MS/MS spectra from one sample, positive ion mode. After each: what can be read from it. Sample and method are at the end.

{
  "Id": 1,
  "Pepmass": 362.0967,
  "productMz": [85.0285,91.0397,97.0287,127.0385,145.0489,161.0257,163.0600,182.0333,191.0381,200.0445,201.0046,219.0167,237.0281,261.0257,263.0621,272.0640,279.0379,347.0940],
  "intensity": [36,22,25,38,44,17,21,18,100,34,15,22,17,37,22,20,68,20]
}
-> Tentative composition C14H17N3NaO7+. This ion alone may not settle the call. It comes off at 0.3 min.
Fragment ions: m/z 85.0285 C4H5O2+ | m/z 91.0397 C3H7O3+ | m/z 97.0287 C5H5O2+ | m/z 127.0385 C6H7O3+ | m/z 145.0489 C6H9O4+ | m/z 163.0600 C6H11O5+ | m/z 182.0333 C10H7NaO2+• | m/z 200.0445 C10H6N3O2+ | m/z 263.0621 C10H12N2NaO5+ (C4H5NO2 lost) | m/z 272.0640 C11H11N3NaO4+ (C3H6O3 lost)

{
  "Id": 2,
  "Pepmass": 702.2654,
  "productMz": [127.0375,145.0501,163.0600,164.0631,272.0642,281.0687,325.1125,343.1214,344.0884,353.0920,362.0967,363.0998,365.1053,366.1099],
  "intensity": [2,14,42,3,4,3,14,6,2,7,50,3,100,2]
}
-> Fragments with one fitting formula: 163.0600 C6H11O5+. Often a marker: 163.0600 (hexose oxonium); isomers are possible. It comes off at 0.4 min.

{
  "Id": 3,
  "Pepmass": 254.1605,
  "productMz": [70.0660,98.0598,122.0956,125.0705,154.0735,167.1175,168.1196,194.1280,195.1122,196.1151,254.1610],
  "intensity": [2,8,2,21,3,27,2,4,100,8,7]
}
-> Tentatively Verpacamide A, NC(N)=NCCCC1NC(=O)C2CCCN2C1=O or a related isomer (C11H19N5O2, [M+H]+). Likely class: Carboxylic acids and derivatives. It comes off at 0.4 min.
Chance of each structure for C11H19N5O2 [M+H]+: Verpacamide A, NC(N)=NCCCC1NC(=O)C2CCCN2C1=O (0.68) | something else (0.32)
Fragment ions: m/z 98.0598 C5H8NO+ | m/z 125.0705 C6H9N2O+ | m/z 167.1175 C9H15N2O+ (C2H5N3O lost) | m/z 195.1122 C10H15N2O2+ (CH5N3 lost) | m/z 254.1610 C11H20N5O2+ (precursor)

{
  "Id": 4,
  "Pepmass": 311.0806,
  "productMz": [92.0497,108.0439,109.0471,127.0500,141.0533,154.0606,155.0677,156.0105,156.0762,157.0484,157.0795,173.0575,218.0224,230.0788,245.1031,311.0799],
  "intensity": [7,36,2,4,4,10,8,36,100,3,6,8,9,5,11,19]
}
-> [M+H]+ of C12H14N4O4S, probably Sulfadimethoxine, COc1cc(NS(=O)(=O)c2ccc(N)cc2)nc(OC)n1. Likely class: Benzene and substituted derivatives. It comes off at 4.3 min.
Chance of each structure for C12H14N4O4S [M+H]+: Sulfadimethoxine, COc1cc(NS(=O)(=O)c2ccc(N)cc2)nc(OC)n1 (0.79) | sulphamoprine, COc1cc(OC)nc(NS(=O)(=O)c2ccc(N)cc2)n1 (0.09) | Sulfadoxine, COc1ncnc(NS(=O)(=O)c2ccc(N)cc2)c1OC (0.05) | something else (0.07)
Fragment ions: m/z 92.0497 C6H6N+ (*c1ccc(N)cc1) | m/z 108.0439 C6H6NO+ | m/z 154.0606 C6H8N3O2+ (*Nc1cc(OC)nc(OC)n1) | m/z 156.0105 C6H6NO2S+ (*S(=O)(=O)c1ccc(N)cc1) | m/z 156.0762 C6H10N3O2+ (*Nc1cc(OC)nc(OC)n1) | m/z 218.0224 C6H8N3O4S+ (*S(=O)(=O)Nc1cc(OC)nc(OC)n1) | m/z 245.1031 C12H13N4O2+ (H2O2S lost) | m/z 311.0799 C12H15N4O4S+ (precursor)

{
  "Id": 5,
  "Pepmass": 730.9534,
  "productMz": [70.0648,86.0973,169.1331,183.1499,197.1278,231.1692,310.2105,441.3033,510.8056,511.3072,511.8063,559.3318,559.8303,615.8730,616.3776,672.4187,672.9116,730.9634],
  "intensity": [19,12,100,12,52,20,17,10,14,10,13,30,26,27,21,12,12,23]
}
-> Fragments with one fitting formula: 169.1331 C9H17N2O+, 70.0648 C4H8N+. Often a marker: 70.0648 (proline immonium); isomers are possible. It comes off at 4.9 min.

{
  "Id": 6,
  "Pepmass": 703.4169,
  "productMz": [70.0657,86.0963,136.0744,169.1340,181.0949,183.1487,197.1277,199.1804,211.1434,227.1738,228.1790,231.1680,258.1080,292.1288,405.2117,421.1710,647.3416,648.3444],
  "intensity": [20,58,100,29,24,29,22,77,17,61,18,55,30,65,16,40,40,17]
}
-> Fragments with one fitting formula: 86.0963 C5H12N+. Often a marker: 86.0963 (leucine or isoleucine immonium); isomers are possible. It comes off at 5.1 min.

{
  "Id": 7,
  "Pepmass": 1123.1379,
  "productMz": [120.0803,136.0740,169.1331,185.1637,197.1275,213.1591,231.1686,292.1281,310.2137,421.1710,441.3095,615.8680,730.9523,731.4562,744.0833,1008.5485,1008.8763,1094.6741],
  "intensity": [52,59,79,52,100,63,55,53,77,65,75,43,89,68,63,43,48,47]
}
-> Fragments with one fitting formula: 169.1331 C9H17N2O+, 120.0803 C8H10N+. Often a marker: 120.0803 (phenylalanine immonium); isomers are possible. It comes off at 5.2 min.

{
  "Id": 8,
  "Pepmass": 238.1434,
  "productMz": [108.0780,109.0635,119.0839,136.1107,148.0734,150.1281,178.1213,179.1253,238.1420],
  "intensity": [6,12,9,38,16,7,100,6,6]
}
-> Ion C13H20NO3+, likely [M+H]+ of C13H19NO3; structure open. This scan alone may not settle the call. It comes off at 5.4 min.
Fragment ions: m/z 150.1281 C10H16N+ (C3H4O3 lost) | m/z 178.1213 C11H16NO+ (C2H4O2 lost) | m/z 238.1420 C13H20NO3+ (precursor)

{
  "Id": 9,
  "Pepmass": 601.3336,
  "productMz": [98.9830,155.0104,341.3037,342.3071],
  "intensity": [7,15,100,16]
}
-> Probably LPI 18:0, C27H53O12P, as [M+H]+. It comes off at 7.3 min.
Fragment ions: m/z 98.9830 H4O4P+ | m/z 155.0104 C3H8O5P+ | m/z 341.3037 C21H41O3+

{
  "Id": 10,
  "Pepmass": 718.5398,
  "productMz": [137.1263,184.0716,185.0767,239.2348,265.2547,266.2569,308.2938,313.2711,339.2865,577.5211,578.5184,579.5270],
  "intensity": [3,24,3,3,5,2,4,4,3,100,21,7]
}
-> Ion formula C39H77NO8P+; adduct and structure open. This scan alone may not settle the call. It comes off at 8.9 min.

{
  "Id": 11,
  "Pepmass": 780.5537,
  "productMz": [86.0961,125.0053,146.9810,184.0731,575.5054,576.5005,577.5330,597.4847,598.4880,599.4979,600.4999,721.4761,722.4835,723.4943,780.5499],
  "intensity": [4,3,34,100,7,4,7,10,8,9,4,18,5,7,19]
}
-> Tentative composition C42H80NNaO8P+. Likely class: Glycerophospholipids. It comes off at 9.8 min.
Fragment ions: m/z 86.0961 C5H12N+ | m/z 146.9810 C2H5NaO4P+ | m/z 599.4979 C37H68NaO4+ | m/z 721.4761 C39H71NaO8P+ (C3H9N lost) | m/z 780.5499 C42H80NNaO8P+ (precursor)

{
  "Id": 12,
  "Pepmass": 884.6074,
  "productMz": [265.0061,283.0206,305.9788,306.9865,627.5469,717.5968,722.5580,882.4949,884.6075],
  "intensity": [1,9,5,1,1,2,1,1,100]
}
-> A weak lead: Hex2Cer 34:1;O2, C46H87NO13, [M+Na]+. It comes off at 10.0 min.
Fragment ions: m/z 265.0061 C7H7NO10+• | m/z 717.5968 C43H82NaO6+ | m/z 884.6075 C46H87NNaO13+ (precursor)

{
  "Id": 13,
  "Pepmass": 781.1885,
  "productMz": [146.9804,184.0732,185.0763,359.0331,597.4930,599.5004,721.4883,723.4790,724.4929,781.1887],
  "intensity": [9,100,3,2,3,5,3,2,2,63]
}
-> Reads as siloxane background ion. This scan alone may not settle the call. It comes off at 10.5 min.

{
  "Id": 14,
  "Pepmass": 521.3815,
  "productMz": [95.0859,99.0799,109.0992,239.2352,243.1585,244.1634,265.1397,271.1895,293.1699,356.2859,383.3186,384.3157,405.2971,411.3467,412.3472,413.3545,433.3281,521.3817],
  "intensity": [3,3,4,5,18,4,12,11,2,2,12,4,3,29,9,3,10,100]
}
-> Tentative composition C29H54NaO6+. It comes off at 10.8 min.
Fragment ions: m/z 95.0859 C7H11+ | m/z 99.0799 C6H11O+ | m/z 243.1585 C13H23O4+ | m/z 265.1397 C13H22NaO4+ | m/z 271.1895 C15H27O4+ | m/z 405.2971 C23H42NaO4+ | m/z 411.3467 C25H47O4+ | m/z 433.3281 C25H46NaO4+ (C4H8O2 lost) | m/z 521.3817 C29H54NaO6+ (precursor)

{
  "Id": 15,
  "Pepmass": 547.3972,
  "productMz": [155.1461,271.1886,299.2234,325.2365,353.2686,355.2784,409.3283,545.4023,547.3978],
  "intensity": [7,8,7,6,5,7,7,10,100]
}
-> Ion formula C31H56NaO6+; adduct and structure open. This ion alone may not settle the call. It comes off at 10.8 min.

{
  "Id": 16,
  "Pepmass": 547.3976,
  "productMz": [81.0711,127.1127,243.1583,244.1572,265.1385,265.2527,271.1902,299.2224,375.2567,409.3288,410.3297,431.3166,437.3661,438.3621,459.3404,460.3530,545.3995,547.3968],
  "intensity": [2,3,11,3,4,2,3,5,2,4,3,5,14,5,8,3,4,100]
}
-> Ion formula C31H56NaO6+; adduct and structure open. This ion alone may not settle the call. It comes off at 10.8 min.

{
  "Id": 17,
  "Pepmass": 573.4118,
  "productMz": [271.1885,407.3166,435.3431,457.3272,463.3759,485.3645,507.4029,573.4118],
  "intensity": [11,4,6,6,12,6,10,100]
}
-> Tentative composition C33H58NaO6+. It comes off at 10.9 min.
Fragment ions: m/z 271.1885 C13H28NaO4+ | m/z 435.3431 C25H48NaO4+ | m/z 457.3272 C27H46NaO4+ | m/z 573.4118 C33H58NaO6+ (precursor)

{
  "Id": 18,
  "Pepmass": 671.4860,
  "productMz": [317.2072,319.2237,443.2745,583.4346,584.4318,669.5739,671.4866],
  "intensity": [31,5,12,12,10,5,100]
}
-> Ion C39H68NaO7+, likely [M+Na]+ of C39H68O7; structure open. This scan alone may not settle the call. It comes off at 11.0 min.
Chance of each structure for C39H68O7 [M+Na]+: Uvaricin, CCCCCCCCCCC(OC(C)=O)C1CCC(C2CCC(C(O)CCCCCCCCCCCCC3=CC(C)OC3=O)O2)O1 (0.19) | CCCCCCCCCCCCC(OC(C)=O)C1CCC(C(CCCCCCCCCCCCC2=CC(C)OC2=O)OC(C)=O)O1 (0.05) | CCCCCCCCCCC(OC(C)=O)C1CCC(C2CCC(C(O)CCCCCCCCCCCCC3C=C(C)OC3=O)O2)O1 (0.03) | something else (0.73)
Fragment ions: m/z 317.2072 C18H30NaO3+ | m/z 319.2237 C18H32NaO3+ | m/z 443.2745 C25H40NaO5+ | m/z 583.4346 C37H59O5+ (C2H9NaO2 lost) | m/z 671.4866 C39H68NaO7+ (precursor)

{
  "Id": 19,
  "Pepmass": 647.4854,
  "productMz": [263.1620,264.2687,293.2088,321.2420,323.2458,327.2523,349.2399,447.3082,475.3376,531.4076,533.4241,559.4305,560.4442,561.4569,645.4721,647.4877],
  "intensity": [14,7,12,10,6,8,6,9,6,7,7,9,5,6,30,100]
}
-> Tentative composition C37H68NaO7+. It comes off at 11.1 min.
Fragment ions: m/z 263.1620 C14H24NaO3+ | m/z 293.2088 C16H30NaO3+ | m/z 321.2420 C20H33O3+ | m/z 327.2523 C19H35O4+ | m/z 447.3082 C25H44NaO5+ | m/z 475.3376 C27H48NaO5+ | m/z 559.4305 C33H60NaO5+ (C4H8O2 lost) | m/z 560.4442 C35H60O5+• | m/z 647.4877 C37H68NaO7+ (precursor)

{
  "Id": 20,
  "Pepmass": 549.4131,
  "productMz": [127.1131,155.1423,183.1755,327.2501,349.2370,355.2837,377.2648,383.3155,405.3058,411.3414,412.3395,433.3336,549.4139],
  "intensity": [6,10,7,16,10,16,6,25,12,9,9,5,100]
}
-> Ion C31H58NaO6+, likely [M+Na]+ of C31H58O6; structure open. Likely class: Glycerolipids. This scan alone may not settle the call. It comes off at 11.1 min.
Fragment ions: m/z 155.1423 C10H19O+ | m/z 327.2501 C17H36NaO4+ | m/z 355.2837 C21H39O4+ | m/z 377.2648 C21H38NaO4+ | m/z 383.3155 C23H43O4+ | m/z 549.4139 C31H58NaO6+ (precursor)

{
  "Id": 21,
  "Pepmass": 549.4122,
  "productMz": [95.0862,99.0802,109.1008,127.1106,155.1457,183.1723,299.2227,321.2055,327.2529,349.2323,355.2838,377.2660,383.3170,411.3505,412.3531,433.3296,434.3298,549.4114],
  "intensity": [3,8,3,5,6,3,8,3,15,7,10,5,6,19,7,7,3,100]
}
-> Ion formula C31H58NaO6+; adduct and structure open. This scan alone may not settle the call. It comes off at 11.2 min.
Fragment ions: m/z 95.0862 C7H11+ | m/z 99.0802 C6H11O+ | m/z 109.1008 C8H13+ | m/z 127.1106 C8H15O+ | m/z 327.2529 C19H35O4+ | m/z 355.2838 C21H39O4+ | m/z 377.2660 C21H38NaO4+ | m/z 433.3296 C25H46NaO4+ | m/z 549.4114 C31H58NaO6+ (precursor)

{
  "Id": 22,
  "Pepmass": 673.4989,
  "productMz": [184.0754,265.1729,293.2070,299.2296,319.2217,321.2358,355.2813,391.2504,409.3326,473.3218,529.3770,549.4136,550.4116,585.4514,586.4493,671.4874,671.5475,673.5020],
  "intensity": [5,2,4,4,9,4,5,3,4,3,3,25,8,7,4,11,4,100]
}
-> Tentative composition C39H70NaO7+. This scan alone may not settle the call. It comes off at 11.2 min.

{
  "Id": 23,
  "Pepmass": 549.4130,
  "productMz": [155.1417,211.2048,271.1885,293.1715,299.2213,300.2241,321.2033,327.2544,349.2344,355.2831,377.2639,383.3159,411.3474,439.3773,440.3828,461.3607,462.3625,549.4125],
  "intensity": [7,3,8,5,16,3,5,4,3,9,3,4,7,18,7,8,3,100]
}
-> Tentative composition C31H58NaO6+. It comes off at 11.2 min.
Fragment ions: m/z 211.2048 C14H27O+ | m/z 271.1885 C13H28NaO4+ | m/z 293.1715 C15H26NaO4+ | m/z 299.2213 C17H31O4+ | m/z 321.2033 C17H30NaO4+ | m/z 349.2344 C19H34NaO4+ | m/z 355.2831 C21H39O4+ | m/z 377.2639 C21H38NaO4+ | m/z 383.3159 C23H43O4+ | m/z 411.3474 C25H47O4+ | m/z 439.3773 C27H51O4+ | m/z 549.4125 C31H58NaO6+ (precursor)

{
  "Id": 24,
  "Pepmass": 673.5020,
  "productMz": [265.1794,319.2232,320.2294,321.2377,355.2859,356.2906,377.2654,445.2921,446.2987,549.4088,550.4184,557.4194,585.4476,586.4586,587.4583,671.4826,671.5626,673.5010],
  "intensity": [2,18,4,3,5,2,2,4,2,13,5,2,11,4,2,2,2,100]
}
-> Tentative composition C39H70NaO7+. It comes off at 11.2 min.
Fragment ions: m/z 265.1794 C16H25O3+ | m/z 319.2232 C18H32NaO3+ | m/z 377.2654 C21H38NaO4+ | m/z 445.2921 C25H42NaO5+ | m/z 586.4586 C37H62O5+• | m/z 673.5010 C39H70NaO7+ (precursor)

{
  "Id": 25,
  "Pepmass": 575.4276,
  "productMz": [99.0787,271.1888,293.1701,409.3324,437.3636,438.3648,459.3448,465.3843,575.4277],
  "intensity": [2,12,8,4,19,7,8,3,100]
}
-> Ion formula C33H60NaO6+; adduct and structure open. It comes off at 11.2 min.

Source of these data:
Source given for the study: food metagenome
Instrument: maXis
Material: food and beverage
Extract: ethanol
Method: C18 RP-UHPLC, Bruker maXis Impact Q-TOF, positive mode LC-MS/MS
Study: Global Foodomics dataset 3500
Keywords: food
Accession: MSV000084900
